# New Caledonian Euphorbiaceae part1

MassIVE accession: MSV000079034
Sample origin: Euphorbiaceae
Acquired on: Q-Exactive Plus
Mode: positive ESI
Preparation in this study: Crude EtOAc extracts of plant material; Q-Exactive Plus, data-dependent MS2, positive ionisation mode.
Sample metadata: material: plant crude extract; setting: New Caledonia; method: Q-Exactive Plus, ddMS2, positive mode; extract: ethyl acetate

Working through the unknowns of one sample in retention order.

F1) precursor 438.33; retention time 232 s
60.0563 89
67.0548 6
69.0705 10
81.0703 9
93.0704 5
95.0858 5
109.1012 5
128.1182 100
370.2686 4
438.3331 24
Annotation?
Small ions: 128.1182 C6H14N3+, 93.0704 C7H9+, 81.0703 C6H9+, 69.0705 C5H9+, 67.0548 C5H7+. Formula: undetermined. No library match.

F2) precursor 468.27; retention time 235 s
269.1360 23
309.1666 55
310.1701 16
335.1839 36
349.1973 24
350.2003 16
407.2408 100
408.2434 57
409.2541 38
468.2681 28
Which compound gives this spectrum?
Formula: undetermined. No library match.

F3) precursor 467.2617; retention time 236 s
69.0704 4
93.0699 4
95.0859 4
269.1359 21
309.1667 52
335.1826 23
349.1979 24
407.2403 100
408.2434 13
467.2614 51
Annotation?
Formula: undetermined. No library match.
